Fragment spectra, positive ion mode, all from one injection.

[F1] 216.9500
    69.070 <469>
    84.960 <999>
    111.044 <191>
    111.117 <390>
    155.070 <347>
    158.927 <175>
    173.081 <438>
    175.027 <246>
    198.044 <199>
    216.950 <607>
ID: Reads as inorganic or metal-containing ion. A better scan would help confirm this. Retention 1.2 min.

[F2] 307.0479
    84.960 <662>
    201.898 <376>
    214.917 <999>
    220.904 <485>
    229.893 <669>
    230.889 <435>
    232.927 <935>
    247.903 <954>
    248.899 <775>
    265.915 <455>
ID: Reads as inorganic or metal-containing ion. Retention 1.2 min.

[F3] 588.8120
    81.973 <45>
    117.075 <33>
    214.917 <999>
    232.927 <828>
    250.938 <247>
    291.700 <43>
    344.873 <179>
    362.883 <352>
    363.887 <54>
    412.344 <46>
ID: Reads as inorganic or metal-containing ion. Retention 1.2 min.

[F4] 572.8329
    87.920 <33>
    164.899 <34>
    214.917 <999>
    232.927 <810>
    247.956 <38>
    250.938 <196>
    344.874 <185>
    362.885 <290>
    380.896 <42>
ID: Reads as inorganic or metal-containing ion. Retention 1.2 min.

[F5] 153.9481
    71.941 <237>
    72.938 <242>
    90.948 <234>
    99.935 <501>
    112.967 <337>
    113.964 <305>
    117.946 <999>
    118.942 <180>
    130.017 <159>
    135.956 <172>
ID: Reads as inorganic or metal-containing ion. Retention 1.2 min.

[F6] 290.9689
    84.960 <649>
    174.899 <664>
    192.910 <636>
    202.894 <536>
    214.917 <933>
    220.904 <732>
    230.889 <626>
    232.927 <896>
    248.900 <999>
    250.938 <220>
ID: Reads as inorganic or metal-containing ion. Retention 1.1 min.

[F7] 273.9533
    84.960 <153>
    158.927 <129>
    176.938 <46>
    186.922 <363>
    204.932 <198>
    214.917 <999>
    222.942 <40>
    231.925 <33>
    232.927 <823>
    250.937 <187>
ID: Reads as inorganic or metal-containing ion. Retention 1.2 min.

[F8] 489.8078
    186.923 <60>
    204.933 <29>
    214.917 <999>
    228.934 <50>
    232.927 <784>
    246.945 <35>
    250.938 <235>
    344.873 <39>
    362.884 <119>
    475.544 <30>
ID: Reads as inorganic or metal-containing ion. Retention 1.1 min.

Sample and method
Organisms in the study include: Bacteria, Fungi
MS platform: Q Exactive Plus
Study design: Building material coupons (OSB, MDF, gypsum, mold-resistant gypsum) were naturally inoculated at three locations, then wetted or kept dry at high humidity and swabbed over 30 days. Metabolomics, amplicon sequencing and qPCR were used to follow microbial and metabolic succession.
Material: building material coupon swab
Setting: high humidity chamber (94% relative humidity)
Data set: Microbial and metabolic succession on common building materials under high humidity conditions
